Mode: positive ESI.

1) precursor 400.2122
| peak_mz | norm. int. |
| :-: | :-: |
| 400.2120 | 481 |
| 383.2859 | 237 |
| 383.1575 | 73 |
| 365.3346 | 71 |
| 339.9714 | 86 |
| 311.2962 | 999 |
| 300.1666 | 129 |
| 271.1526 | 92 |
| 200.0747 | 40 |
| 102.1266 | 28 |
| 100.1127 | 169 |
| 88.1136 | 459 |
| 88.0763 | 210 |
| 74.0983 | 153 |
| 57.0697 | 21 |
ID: By mass alone: 100.1127 C6H14N+, 88.0763 C4H10NO+. No formula scored well. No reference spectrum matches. RT = 2.8 min

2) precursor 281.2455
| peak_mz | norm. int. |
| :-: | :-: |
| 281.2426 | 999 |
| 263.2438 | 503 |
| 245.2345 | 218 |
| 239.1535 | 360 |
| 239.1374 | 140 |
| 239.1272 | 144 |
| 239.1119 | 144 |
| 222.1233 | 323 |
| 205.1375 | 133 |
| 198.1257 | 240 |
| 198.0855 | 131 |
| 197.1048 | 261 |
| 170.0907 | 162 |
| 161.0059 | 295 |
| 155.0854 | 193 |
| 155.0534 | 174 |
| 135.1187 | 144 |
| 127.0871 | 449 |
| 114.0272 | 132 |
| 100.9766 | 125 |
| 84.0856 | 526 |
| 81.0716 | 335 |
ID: No formula scored well. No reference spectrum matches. RT = 3.2 min

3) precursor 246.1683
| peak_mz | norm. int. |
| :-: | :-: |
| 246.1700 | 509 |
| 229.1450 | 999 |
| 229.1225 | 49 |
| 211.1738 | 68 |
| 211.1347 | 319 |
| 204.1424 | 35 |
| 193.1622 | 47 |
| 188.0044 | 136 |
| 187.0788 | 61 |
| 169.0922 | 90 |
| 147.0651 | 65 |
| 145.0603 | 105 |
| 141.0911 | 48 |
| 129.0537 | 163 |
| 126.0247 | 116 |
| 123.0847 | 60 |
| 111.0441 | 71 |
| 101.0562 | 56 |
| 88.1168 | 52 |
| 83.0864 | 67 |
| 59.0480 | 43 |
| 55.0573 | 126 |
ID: No formula scored well. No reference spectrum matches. RT = 3.3 min

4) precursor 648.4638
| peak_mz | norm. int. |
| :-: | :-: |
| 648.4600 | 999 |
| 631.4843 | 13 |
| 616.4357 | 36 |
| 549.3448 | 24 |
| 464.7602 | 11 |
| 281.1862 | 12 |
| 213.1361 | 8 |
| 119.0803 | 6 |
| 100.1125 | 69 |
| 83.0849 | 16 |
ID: Losses from the precursor: CH4O to 616.4357. By mass alone: 100.1125 C6H14N+, 83.0849 C6H11+. No formula scored well. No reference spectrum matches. RT = 3.5 min

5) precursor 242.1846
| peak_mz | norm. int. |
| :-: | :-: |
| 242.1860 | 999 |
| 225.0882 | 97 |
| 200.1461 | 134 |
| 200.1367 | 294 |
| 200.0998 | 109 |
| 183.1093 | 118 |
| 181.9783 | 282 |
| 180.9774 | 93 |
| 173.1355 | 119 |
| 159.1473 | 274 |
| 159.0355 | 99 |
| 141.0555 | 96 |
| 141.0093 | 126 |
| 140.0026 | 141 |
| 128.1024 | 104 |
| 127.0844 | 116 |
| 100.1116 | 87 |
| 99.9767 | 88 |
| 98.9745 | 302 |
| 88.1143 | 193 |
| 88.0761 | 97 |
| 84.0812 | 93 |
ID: Losses from the precursor: C3H6 to 200.1367. By mass alone: 100.1116 C6H14N+, 88.0761 C4H10NO+. No formula scored well. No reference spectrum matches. RT = 3.8 min

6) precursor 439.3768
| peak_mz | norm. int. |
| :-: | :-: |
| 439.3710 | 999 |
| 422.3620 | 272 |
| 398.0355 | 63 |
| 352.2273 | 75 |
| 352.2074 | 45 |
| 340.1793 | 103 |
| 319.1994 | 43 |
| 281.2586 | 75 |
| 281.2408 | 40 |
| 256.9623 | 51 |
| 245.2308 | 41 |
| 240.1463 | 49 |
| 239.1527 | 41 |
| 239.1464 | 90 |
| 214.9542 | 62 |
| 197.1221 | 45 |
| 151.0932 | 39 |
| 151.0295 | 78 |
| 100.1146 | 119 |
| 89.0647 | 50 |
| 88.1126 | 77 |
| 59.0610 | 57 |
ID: By mass alone: 88.1126 C5H14N+, 59.0610 C2H7N2+. No formula scored well. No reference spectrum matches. RT = 4.1 min

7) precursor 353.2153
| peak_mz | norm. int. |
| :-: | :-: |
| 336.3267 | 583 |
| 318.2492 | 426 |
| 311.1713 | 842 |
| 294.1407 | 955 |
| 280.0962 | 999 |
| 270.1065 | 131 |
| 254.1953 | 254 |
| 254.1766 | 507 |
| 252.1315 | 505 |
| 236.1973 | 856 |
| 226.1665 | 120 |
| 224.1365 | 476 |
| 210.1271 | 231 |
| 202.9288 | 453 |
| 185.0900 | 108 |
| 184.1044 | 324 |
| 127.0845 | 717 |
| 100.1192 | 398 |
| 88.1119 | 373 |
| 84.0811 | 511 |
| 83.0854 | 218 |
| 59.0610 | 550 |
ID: Losses from the precursor: C3H9N to 294.1407. By mass alone: 88.1119 C5H14N+, 84.0811 C5H10N+, 83.0854 C6H11+, 59.0610 C2H7N2+. No formula scored well. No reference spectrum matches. RT = 4.9 min

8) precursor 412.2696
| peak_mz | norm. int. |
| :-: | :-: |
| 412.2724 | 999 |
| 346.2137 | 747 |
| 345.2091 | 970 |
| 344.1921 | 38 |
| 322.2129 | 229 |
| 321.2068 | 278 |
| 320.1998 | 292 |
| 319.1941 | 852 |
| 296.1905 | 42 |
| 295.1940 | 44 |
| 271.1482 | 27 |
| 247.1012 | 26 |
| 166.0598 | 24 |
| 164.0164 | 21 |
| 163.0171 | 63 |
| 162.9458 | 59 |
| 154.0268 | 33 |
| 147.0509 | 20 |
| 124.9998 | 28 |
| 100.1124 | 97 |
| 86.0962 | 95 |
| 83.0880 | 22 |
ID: Losses from the precursor: C3H9NO2 to 321.2068. By mass alone: 100.1124 C6H14N+, 86.0962 C5H12N+. No formula scored well. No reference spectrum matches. RT = 6.4 min

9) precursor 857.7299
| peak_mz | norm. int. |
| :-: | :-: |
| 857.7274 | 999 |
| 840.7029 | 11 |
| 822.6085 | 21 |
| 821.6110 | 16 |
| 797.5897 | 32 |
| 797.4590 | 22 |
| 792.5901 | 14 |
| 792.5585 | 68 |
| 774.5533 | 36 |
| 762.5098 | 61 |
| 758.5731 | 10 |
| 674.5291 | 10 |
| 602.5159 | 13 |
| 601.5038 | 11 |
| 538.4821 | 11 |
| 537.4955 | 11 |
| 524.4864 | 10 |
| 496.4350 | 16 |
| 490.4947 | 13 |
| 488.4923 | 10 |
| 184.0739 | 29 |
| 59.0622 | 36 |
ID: Losses from the precursor: NH3 to 840.7029. No formula scored well. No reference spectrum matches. RT = 9.7 min

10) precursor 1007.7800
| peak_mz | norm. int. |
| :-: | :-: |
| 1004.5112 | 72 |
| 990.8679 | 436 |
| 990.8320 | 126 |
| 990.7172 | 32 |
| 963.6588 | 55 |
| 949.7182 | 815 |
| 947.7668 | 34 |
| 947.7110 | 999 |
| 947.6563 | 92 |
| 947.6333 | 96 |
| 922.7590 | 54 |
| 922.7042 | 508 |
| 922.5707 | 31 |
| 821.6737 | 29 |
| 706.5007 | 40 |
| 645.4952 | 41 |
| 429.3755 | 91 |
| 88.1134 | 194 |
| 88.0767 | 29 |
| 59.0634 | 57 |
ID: Best ion formula, uncertain: C65H103N2O6+. Another ion of the same compound would help confirm this. Estimated probability 0.85. RT = 9.7 min.
Annotated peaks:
  429.3755: C29H49O2+
  706.5007: C44H68NO6+
  922.7042: C64H92NO3+ (loss of CH11NO3)
  922.7590: C62H100NO4+ (loss of C3H3NO2)
  947.7110: C63H95O6+ (loss of C2H8N2)
  949.7182: C62H95NO6+•

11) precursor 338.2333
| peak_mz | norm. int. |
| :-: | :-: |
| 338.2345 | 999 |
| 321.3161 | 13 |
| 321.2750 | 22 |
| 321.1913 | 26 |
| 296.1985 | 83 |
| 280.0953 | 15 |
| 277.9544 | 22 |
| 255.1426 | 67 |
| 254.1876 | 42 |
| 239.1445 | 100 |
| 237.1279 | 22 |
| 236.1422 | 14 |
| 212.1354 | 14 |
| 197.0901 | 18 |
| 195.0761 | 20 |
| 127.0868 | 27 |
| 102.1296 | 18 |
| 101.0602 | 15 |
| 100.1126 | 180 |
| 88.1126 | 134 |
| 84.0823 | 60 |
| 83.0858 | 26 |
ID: Tentative formulas, best first: C19H32NO4+ 0.67. If C19H32NO4+: fragment formulas: 239.1445 C17H19O+, 236.1422 C17H18N+, 101.0602 C5H9O2+, 83.0858 C6H11+. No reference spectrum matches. RT = 11.4 min

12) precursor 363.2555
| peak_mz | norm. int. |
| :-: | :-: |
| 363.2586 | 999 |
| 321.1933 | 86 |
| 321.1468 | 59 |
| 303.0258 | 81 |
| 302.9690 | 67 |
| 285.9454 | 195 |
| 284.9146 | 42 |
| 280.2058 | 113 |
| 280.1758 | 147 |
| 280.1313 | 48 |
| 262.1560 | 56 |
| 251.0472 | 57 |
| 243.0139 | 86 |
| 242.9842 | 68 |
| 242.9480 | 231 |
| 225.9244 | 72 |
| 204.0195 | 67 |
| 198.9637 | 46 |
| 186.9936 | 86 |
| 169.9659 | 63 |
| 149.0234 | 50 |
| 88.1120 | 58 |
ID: By mass alone: 88.1120 C5H14N+. No formula scored well. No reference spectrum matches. RT = 12.7 min

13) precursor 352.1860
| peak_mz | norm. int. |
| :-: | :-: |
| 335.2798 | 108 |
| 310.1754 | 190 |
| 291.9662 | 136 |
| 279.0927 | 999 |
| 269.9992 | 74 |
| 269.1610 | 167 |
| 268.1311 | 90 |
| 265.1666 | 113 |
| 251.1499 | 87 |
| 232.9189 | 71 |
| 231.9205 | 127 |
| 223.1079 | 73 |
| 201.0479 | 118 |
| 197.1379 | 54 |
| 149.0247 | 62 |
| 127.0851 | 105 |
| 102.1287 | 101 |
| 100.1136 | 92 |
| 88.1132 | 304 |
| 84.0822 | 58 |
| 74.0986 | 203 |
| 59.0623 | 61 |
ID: Best ion formula, uncertain: C17H26N3O5+. This spectrum alone may not be enough to confirm it. RT = 14.9 min

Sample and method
Species: Homo sapiens
Sample metadata: clinical group: scleroderma with PAH; treatment: peak exercise; method: reversed-phase LC-MS, positive mode, QTOF; material: plasma
Title: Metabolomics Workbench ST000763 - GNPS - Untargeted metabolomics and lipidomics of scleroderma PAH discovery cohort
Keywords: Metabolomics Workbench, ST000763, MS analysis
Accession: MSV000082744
